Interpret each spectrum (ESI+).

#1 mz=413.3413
**large (50-100%)** 151.0755 [C9H11O2+]
**medium (10-50%)** 191.1069 [C12H15O2+] / 205.1226 [C13H17O2+]
**small (0-10%)** 57.0703 / 67.0545 / 69.0701 [C5H9+] / 81.0700 [C6H9+] / 83.0856 / 91.8874 / 93.0698 / 95.0856 [C7H11+] / 97.1013 / 109.1013 [C8H13+] / 111.1169 / 119.0857 [C9H11+] / 121.1012 / 123.0806 / 123.1170 / 125.1327 / 135.0807 / 137.1327 / 152.0788 / 165.0913 [C10H13O2+] / 177.0912 [C11H13O2+] / 192.1100 / 219.1379 / 372.1659 / 413.3415 [C28H45O2+ (precursor)]
-> [M+H]+ of C28H44O2; a weak lead is CC(C)=CCCC(C)CCCC(C)=CCCC1(C)CCc2cc(O)c(C)c(C)c2O1 or something close to it. Class: Prenol lipids. RT = 5.8 min.
Structure candidates for C28H44O2 [M+H]+, most likely first: 0.16 CC(C)=CCCC(C)CCCC(C)=CCCC1(C)CCc2cc(O)c(C)c(C)c2O1; 0.16 CC(=CCCC1(C)CCc2c(C)c(O)cc(C)c2O1)CCC=C(C)CCCC(C)C; 0.04 C=CC(C(C)CCC=C(C)CCCC(C)C)C1(C)CCc2c(C)c(O)cc(C)c2O1; 0.64 something else

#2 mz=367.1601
**large (50-100%)** 155.0705 [C8H11O3+]
**medium (10-50%)** 69.0339 [C4H5O+] / 75.0443 [C3H7O2+] / 81.0700 [C6H9+] / 85.0286 [C4H5O2+] / 89.0598 [C4H9O2+] / 95.0491 [C6H7O+] / 95.0858 [C7H11+] / 99.0443 [C5H7O2+] / 109.0285 [C6H5O2+] / 125.0600 [C7H9O2+] / 127.0393 [C6H7O3+] / 127.0755 [C7H11O2+] / 133.1016 [C10H13+] / 135.0208 / 141.0549 [C7H9O3+] / 149.0962 [C10H13O+] / 151.0966 [C6H15O4+]
**small (0-10%)** 71.0494 [C4H7O+] / 81.0336 [C5H5O+] / 91.8876 / 97.0649 [C6H9O+] / 111.0443 [C6H7O2+] / 113.0598 [C6H9O2+] / 119.0859 [C9H11+] / 123.0808 [C8H11O+] / 159.0648 [C7H11O4+] / 239.1047
-> Tentative composition C15H27O10+. RT = 4.6 min

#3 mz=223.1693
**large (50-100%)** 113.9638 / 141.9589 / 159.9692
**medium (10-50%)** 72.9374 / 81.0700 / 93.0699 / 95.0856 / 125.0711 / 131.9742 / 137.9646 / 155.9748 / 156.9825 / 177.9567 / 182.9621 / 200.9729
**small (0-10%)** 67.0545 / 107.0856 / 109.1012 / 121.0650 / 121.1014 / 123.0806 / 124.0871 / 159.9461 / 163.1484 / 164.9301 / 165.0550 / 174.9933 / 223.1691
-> Ion C14H23O2+, likely [M+H]+ of C14H22O2; structure open. Much of the strong signal is not assigned to this ion. RT = 5.3 min

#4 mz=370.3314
**large (50-100%)** 264.2686 [C18H34N+]
**medium (10-50%)** 81.0700 [C6H9+] / 95.0857 [C7H11+] / 252.2686 [C17H34N+] / 265.2718
**small (0-10%)** 67.0547 [C5H7+] / 69.0704 [C5H9+] / 79.0546 [C6H7+] / 82.0653 [C5H8N+] / 83.0857 [C6H11+] / 89.0598 / 90.9768 / 97.1013 [C7H13+] / 107.0856 [C8H11+] / 107.9670 / 109.1015 [C8H13+] / 121.1016 [C9H13+] / 135.1174 [C10H15+] / 147.1174 [C11H15+] / 151.1484 / 161.1327 / 162.9149 / 184.8891 / 245.2265 / 263.2385 / 282.2798 [C18H36NO+ (loss of C4H8O2)] / 335.3158 / 352.3216 [C22H42NO2+ (loss of H2O)]
-> A weak lead: Cer 22:1;O2, C22H43NO3, [M+H]+. RT = 6.3 min

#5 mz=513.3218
**large (50-100%)** 197.0812 [C10H13O4+]
**medium (10-50%)** 81.0701 [C6H9+] / 93.0699 [C7H9+] / 95.0855 [C7H11+] / 107.0856 [C8H11+]
**small (0-10%)** 55.0547 [C4H7+] / 69.0702 [C5H9+] / 89.0598 / 90.9766 / 105.0701 [C8H9+] / 109.0648 [C7H9O+] / 109.1013 [C8H13+] / 119.0856 [C9H11+] / 121.1014 [C9H13+] / 123.0420 / 123.0807 [C8H11O+] / 123.1168 [C9H15+] / 133.0860 / 133.1015 [C10H13+] / 135.1169 [C10H15+] / 147.1173 [C11H15+] / 149.1327 [C11H17+] / 181.0862 [C10H13O3+] / 198.0846 / 219.1015 [C13H15O3+] / 231.1017 [C14H15O3+] / 235.0961 [C13H15O4+] / 237.1120 [C13H17O4+]
-> Ion C31H45O6+, likely [M+H]+ of C31H44O6; structure open. RT = 6.7 min

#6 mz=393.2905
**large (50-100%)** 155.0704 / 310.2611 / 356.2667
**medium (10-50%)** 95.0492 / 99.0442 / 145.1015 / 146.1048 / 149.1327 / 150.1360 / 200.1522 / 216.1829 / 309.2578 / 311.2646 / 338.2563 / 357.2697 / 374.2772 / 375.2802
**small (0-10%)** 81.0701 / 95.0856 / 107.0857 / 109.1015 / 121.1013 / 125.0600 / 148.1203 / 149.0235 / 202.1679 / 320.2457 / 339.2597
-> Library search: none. Formula: undetermined. Small ions: 155.0704 C8H11O3+, 149.1327 C11H17+, 145.1015 C11H13+, 125.0600 C7H9O2+, 121.1013 C9H13+, 109.1015 C8H13+, 107.0857 C8H11+, 99.0442 C5H7O2+, 95.0856 C7H11+, 95.0492 C6H7O+, 81.0701 C6H9+. RT = 4.7 min

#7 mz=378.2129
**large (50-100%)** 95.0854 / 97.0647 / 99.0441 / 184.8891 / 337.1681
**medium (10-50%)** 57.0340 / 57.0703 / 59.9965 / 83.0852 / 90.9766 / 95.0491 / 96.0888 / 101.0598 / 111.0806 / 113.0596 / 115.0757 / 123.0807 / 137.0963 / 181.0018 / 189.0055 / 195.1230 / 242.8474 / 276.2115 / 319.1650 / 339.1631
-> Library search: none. Formula: undetermined. Small ions: 137.0963 C9H13O+, 123.0807 C8H11O+, 115.0757 C6H11O2+, 113.0596 C6H9O2+, 111.0806 C7H11O+, 101.0598 C5H9O2+, 99.0441 C5H7O2+, 97.0647 C6H9O+, 95.0854 C7H11+, 95.0491 C6H7O+, 83.0852 C6H11+, 57.0703 C4H9+, 57.0340 C3H5O+. RT = 6.7 min

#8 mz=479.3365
**large (50-100%)** 165.0912 [C10H13O2+]
**medium (10-50%)** 81.0701 [C6H9+] / 93.0700 [C7H9+] / 95.0855 [C7H11+] / 101.0598 [C5H9O2+] / 107.0857 [C8H11+] / 109.1014 [C8H13+] / 119.0858 [C9H11+] / 121.1013 [C9H13+] / 131.0860 [C10H11+] / 147.1171 [C11H15+] / 151.0754 [C9H11O2+] / 166.0943
**small (0-10%)** 55.0547 [C4H7+] / 67.0546 [C5H7+] / 69.0702 [C5H9+] / 79.0544 [C6H7+] / 85.0649 [C5H9O+] / 91.8890 / 99.0804 [C6H11O+] / 137.0600 [C8H9O2+] / 139.1122 [C9H15O+] / 159.1171 [C12H15+] / 161.1319 [C12H17+] / 163.1482 [C12H19+] / 171.1170 [C13H15+] / 175.1115 [C12H15O+] / 275.2005 [C18H27O2+]
-> Ion C28H47O6+, likely [M+H]+ of C28H46O6; structure open. RT = 5.3 min

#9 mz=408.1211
**large (50-100%)** 251.0942 [C16H13NO2+•] / 286.0630 [C16H13ClNO2+]
**medium (10-50%)** 69.0702 [C5H9+] / 81.0701 [C6H9+] / 93.0700 [C7H9+] / 95.0856 [C7H11+] / 133.1016 [C10H13+] / 259.0760 [C18H11O2+] / 273.0919 [C19H13O2+] / 282.1125 [C17H16NO3+] / 285.0553 [C16H12ClNO2+•] / 287.0660 / 287.1073 [C17H18ClNO+•] / 288.0598 / 309.1004 [C18H15NO4+•] / 317.0816 [C17H16ClNO3+•] / 318.0890 [C17H17ClNO3+ (loss of C3H6O3)] / 330.0528 [C17H13ClNO4+ (loss of C3H10O2)] / 344.0689 [C18H15ClNO4+ (loss of C2H8O2)] / 355.2630 / 373.2738 / 390.1110 [C20H21ClNO5+ (loss of H2O)]
**small (0-10%)** 107.0857 [C8H11+] / 119.0858 [C9H11+] / 149.0964 [C10H13O+] / 309.2579 / 314.0943 [C18H17ClNO2+ (loss of C2H6O4)] / 346.0653
-> Ion C20H23ClNO6+, likely [M+H]+ of C20H22ClNO6; structure open. RT = 4.6 min.
Structure candidates for C20H22ClNO6 [M+H]+, most likely first: 0.15 CCOC(=O)C1C2=COCCN2C(C)=C(C(=O)OC)C1(O)c1ccccc1Cl (in silico); 0.85 something else

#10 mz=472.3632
**large (50-100%)** 81.0701 [C6H9+] / 90.9766 / 95.0856 [C7H11+] / 279.2319 [C18H31O2+]
**medium (10-50%)** 67.0546 [C5H7+] / 69.0702 [C5H9+] / 71.0494 [C4H7O+] / 71.0858 [C5H11+] / 83.0857 [C6H11+] / 93.0700 [C7H9+] / 97.0647 [C6H9O+] / 97.1011 [C7H13+] / 99.0807 [C6H11O+] / 109.1014 [C8H13+] / 121.1014 [C9H13+] / 123.1169 [C9H15+] / 131.0859 [C10H11+] / 133.1014 [C10H13+] / 137.1330 [C10H17+] / 149.1326 [C11H17+] / 173.1327 [C13H17+] / 187.1484 [C14H19+] / 201.0694 / 261.2218 / 325.2115 / 326.2145 / 367.2843 [C22H39O4+]
**small (0-10%)** 57.0704 [C4H9+]
-> Tentative composition C26H50NO6+. The call may need more than this one scan. RT = 6.7 min.
Structure candidates for C26H46O6 [M+NH4]+, most likely first: 0.30 CCOCCOCCOCCOCCOCCOc1ccc(C(C)(C)CC(C)(C)C)cc1; 0.70 something else

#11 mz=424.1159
**large (50-100%)** 176.0345 [C9H6NO3+] / 208.0609 [C10H10NO4+] / 288.0422 [C15H11ClNO3+] / 378.0742 [C18H17ClNO6+ (loss of C2H6O)] / 392.0898 [C19H19ClNO6+ (loss of CH4O)]
**medium (10-50%)** 81.0701 [C6H9+] / 93.0699 [C7H9+] / 95.0857 [C7H11+] / 99.0807 [C6H11O+] / 107.0857 [C8H11+] / 109.1014 [C8H13+] / 119.0859 [C9H11+] / 121.1014 [C9H13+] / 133.1015 [C10H13+] / 149.0964 [C10H13O+] / 243.0449 / 244.0514 / 260.0477 [C14H11ClNO2+] / 267.0889 [C16H13NO3+•] / 270.0313 / 289.0454 / 302.0586 [C16H13ClNO3+] / 312.1080 [C14H18NO7+ (*C1C(C(=O)OC)=C(C)NC(COCC(=O)O)=C1C(=O)OCC)] / 316.0736 [C17H15ClNO3+] / 379.0777 / 380.0715 / 393.0930 / 394.0868
-> [M+H]+ of C20H22ClNO7, probably CCOC(=O)C1=C(COCC(=O)O)NC(C)=C(C(=O)OC)C1c1ccccc1Cl. Class: Benzene and substituted derivatives. RT = 4.6 min.
Structure candidates for C20H22ClNO7 [M+H]+, most likely first: 0.73 CCOC(=O)C1=C(COCC(=O)O)NC(C)=C(C(=O)OC)C1c1ccccc1Cl; 0.27 something else
